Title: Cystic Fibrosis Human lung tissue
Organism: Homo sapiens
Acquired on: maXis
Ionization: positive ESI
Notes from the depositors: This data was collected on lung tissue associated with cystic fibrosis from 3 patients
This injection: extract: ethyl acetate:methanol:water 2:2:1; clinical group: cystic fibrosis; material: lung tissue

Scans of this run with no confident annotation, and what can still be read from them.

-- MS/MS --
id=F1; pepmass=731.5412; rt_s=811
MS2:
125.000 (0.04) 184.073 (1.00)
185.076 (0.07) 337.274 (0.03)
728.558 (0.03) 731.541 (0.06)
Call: Probably PC 32:2, C40H76NO8P, as [M+H]+. The selected precursor is its M+1 isotope peak.

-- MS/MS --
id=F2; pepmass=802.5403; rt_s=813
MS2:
109.103 (0.06)[C8H13+] 124.997 (0.07)
146.980 (0.19) 184.073 (1.00)
185.076 (0.07) 195.004 (0.07)
341.295 (0.07) 459.252 (0.08)[C23H40O7P+]
461.264 (0.11)[C23H42O7P+] 462.272 (0.09)
619.477 (0.05)[C41H63O4+] 798.508 (0.05)
798.609 (0.07) 799.546 (0.12)
799.646 (0.06) 800.530 (0.08)
800.628 (0.09) 802.537 (0.10)
Call: Probably PC 38:8, C46H76NO8P, as [M+H]+. A better scan would help confirm this.

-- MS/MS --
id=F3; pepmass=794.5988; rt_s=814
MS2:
95.088 (0.06) 123.116 (0.07)[C9H15+]
125.000 (0.06) 146.982 (0.16)
184.074 (1.00) 185.078 (0.13)
185.992 (0.05) 195.004 (0.15)[C5H8O6P+]
265.250 (0.07) 339.290 (0.46)[C21H39O3+]
340.289 (0.15) 341.303 (0.15)[C21H41O3+]
342.305 (0.09) 542.481 (0.07)
603.532 (0.41) 604.539 (0.19)[C35H75NO4P+]
605.547 (0.17) 606.548 (0.10)[C38H72NO4+]
625.517 (0.05) 651.530 (0.08)
655.569 (0.05)[C43H75O4+] 725.565 (0.11)
726.553 (0.07)[C45H77NO4P+ (CH8O3 lost)] 786.600 (0.21)
790.530 (0.07) 792.492 (0.09)
792.562 (0.07) 794.599 (0.23)[precursor]
Call: Tentatively the lipid PC O-38:5 (C46H84NO7P, [M+H]+). A better scan would help confirm this.

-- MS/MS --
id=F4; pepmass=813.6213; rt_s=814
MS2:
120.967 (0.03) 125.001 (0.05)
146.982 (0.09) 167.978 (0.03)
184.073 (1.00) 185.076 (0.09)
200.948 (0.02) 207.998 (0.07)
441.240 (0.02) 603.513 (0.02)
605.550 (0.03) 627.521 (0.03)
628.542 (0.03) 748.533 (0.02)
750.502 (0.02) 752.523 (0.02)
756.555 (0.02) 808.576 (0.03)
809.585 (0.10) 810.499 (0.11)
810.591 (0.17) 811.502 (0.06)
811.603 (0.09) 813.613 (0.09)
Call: Probably PC 38:3, C46H86NO8P, as [M+H]+. The selected precursor is its M+1 isotope peak.

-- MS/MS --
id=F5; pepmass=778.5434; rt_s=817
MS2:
124.999 (0.04) 146.984 (0.20)
184.073 (1.00) 185.074 (0.04)
200.952 (0.03) 226.950 (0.05)
264.274 (0.04) 265.256 (0.03)
339.290 (0.12)[C21H39O3+] 340.296 (0.04)
341.304 (0.09)[C21H41O3+] 385.267 (0.03)
465.240 (0.04) 573.470 (0.04)
577.510 (0.08) 591.525 (0.04)
599.511 (0.03) 633.532 (0.03)
634.516 (0.05) 641.507 (0.04)
644.607 (0.04) 723.502 (0.03)
725.568 (0.04) 774.546 (0.04)
774.633 (0.03) 775.536 (0.07)
776.560 (0.04) 778.536 (0.19)[precursor]
Call: Probably PC 36:6, C44H76NO8P, as [M+H]+. A better scan would help confirm this.

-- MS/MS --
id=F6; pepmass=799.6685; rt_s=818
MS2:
146.982 (0.08) 176.993 (0.05)[C5H6O5P+]
184.074 (1.00) 185.076 (0.09)
195.002 (0.19) 339.285 (0.11)
340.292 (0.13) 341.307 (0.05)
459.249 (0.05) 461.264 (0.20)
462.268 (0.08) 625.513 (0.05)
655.575 (0.05) 782.580 (0.06)
783.559 (0.04) 786.598 (0.14)
787.607 (0.11) 788.600 (0.10)
790.539 (0.05) 796.526 (0.09)
796.624 (0.14) 797.540 (0.13)
797.619 (0.04)
Call: Probably SM 41:2;O2, C46H91N2O6P, as [M+H]+.

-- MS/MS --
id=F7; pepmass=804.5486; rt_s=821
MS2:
146.982 (0.53) 147.124 (0.07)
184.074 (1.00) 185.077 (0.06)
226.957 (0.07) 262.254 (0.06)[C18H32N+]
465.230 (0.09) 599.503 (0.08)[C39H67O4+]
603.537 (0.15)[C39H71O4+] 621.483 (0.05)
625.520 (0.24) 626.517 (0.07)
667.531 (0.05) 746.462 (0.07)
749.504 (0.11) 800.541 (0.05)
801.672 (0.05) 802.545 (0.08)
802.667 (0.05) 804.556 (0.31)[precursor]
Call: Tentatively the lipid PC 38:7 (C46H78NO8P, [M+H]+). A better scan would help confirm this.

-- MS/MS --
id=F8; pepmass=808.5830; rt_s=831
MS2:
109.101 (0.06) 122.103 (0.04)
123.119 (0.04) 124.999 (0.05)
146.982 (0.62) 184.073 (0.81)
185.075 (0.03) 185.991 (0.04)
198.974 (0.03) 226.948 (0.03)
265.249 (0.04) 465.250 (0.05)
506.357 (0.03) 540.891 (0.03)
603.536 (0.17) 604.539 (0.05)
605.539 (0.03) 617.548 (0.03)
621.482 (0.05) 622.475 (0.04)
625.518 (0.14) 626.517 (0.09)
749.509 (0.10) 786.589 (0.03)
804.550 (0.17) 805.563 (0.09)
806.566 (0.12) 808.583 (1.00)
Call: Neutral losses: C3H9N to 749.509. No formula scored well. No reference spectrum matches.

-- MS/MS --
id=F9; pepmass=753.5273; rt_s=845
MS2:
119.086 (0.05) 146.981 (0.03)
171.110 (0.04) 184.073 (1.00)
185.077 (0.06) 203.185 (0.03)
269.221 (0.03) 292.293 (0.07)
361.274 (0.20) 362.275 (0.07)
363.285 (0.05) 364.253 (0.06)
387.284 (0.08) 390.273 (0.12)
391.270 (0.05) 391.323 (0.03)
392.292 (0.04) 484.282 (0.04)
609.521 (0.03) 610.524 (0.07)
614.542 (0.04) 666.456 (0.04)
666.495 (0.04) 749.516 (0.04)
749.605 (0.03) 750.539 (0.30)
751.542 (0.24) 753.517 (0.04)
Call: Tentatively the lipid PC 34:5 (C42H74NO8P, [M+H]+). The selected precursor is its M+1 isotope peak.

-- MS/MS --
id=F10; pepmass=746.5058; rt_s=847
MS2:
107.084 (0.03) 109.102 (0.03)[C8H13+]
120.966 (0.10) 121.102 (0.04)[C9H13+]
135.117 (0.04)[C10H15+] 145.997 (0.03)[C2H6NNaO3P+]
164.008 (0.10)[C2H8NNaO4P+] 184.073 (0.17)
279.264 (0.08)[C17H36NaO+] 292.298 (0.03)
361.270 (0.12)[C21H38NaO3+] 364.258 (0.06)
387.289 (0.04) 390.272 (0.03)[C18H42NNaO4P+]
463.220 (0.07)[C23H37NaO6P+] 601.517 (0.11)
602.519 (0.11) 603.524 (0.04)
605.484 (0.06) 606.495 (0.04)[C35H70NNaO3P+]
609.519 (0.05) 623.498 (0.03)
703.463 (0.08)[C39H69NaO7P+ (C2H5N lost)] 704.472 (0.03)
742.534 (0.04) 743.535 (0.03)
744.552 (0.03) 746.506 (1.00)[precursor]
Call: Best ion formula, uncertain: C41H74NNaO7P+. Class: Glycerophospholipids. A better scan would help confirm this.

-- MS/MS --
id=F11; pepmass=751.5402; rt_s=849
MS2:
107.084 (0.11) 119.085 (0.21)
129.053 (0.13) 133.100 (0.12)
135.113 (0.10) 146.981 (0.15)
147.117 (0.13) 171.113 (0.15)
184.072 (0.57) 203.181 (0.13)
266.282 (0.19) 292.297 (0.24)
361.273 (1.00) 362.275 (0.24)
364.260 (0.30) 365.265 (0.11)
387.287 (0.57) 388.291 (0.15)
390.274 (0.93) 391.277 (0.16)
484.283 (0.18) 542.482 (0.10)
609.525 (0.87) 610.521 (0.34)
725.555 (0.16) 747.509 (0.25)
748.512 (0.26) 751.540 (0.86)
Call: Best ion formula, uncertain: C43H77NO7P+. Class: Glycerophospholipids. The selected precursor is its M+1 isotope peak.

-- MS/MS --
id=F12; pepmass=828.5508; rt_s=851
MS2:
146.982 (0.39) 184.073 (0.81)
185.078 (0.07) 226.953 (0.05)
478.315 (0.04) 504.229 (0.05)
623.500 (0.13) 645.485 (0.43)
646.492 (0.12) 725.535 (0.07)
743.476 (0.05) 757.541 (0.05)
760.491 (0.06) 761.476 (0.07)
762.470 (0.06) 768.498 (0.05)[C43H72NNaO7P+ (C3H8O lost)]
769.473 (0.07)[C43H71NaO8P+ (C3H9N lost)] 770.480 (0.04)[C42H70NNaO8P+ (C4H10 lost)]
824.665 (0.05) 825.658 (0.04)
826.417 (0.04) 826.567 (0.05)
826.647 (0.07) 828.546 (1.00)[precursor]
Call: Best ion formula, uncertain: C46H80NNaO8P+. Class: Glycerophospholipids.

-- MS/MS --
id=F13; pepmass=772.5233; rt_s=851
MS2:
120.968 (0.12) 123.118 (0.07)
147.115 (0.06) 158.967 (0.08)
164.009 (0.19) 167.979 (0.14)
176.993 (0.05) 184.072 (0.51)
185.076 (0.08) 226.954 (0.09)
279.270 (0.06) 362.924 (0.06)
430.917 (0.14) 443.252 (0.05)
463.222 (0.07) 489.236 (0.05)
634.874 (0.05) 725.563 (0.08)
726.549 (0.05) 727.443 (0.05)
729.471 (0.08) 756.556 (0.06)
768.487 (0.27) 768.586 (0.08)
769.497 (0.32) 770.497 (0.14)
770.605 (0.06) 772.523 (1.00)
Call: Ion formula C43H76NNaO7P+; adduct and structure open. Another ion of the same compound would help confirm this.

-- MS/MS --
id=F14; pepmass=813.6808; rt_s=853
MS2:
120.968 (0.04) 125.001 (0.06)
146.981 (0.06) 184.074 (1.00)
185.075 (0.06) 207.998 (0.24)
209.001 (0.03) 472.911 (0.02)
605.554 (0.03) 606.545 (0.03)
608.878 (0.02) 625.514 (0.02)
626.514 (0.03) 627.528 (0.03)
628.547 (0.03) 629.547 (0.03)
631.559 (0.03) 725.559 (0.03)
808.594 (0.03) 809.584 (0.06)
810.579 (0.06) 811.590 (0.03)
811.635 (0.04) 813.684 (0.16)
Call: Ion C47H94N2O6P+, likely [M+H]+ of C47H93N2O6P; structure open. Class: Sphingolipids.

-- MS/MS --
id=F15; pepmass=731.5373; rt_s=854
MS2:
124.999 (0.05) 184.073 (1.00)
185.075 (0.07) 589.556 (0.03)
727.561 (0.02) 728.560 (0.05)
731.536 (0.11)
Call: Best ion formula, uncertain: C40H77NO8P+. The selected precursor is its M+1 isotope peak.

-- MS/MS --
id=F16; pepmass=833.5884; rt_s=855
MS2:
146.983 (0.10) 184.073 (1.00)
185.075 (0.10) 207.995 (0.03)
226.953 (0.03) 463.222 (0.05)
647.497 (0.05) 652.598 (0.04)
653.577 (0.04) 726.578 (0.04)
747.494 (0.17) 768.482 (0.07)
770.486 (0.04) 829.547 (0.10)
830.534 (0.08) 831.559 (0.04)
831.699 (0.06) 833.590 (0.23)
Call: Probably PC 40:7, C48H82NO8P, as [M+H]+. The selected precursor is its M+1 isotope peak.

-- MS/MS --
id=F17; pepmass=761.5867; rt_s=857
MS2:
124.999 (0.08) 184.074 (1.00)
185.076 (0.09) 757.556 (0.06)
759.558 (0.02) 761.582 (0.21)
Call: Probably PC 34:1, C42H82NO8P, as [M+H]+. The selected precursor is its M+1 isotope peak.

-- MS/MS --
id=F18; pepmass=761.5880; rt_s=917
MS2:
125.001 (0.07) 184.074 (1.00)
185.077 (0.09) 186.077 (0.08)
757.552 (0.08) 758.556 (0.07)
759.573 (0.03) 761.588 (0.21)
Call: Probably PC 34:1, C42H82NO8P, as [M+H]+. The selected precursor is its M+1 isotope peak.

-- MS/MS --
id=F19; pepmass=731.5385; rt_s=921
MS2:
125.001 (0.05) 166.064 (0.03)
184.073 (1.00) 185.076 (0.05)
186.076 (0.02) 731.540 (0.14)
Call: Probably PC 32:2, C40H76NO8P, as [M+H]+. The selected precursor is its M+1 isotope peak.
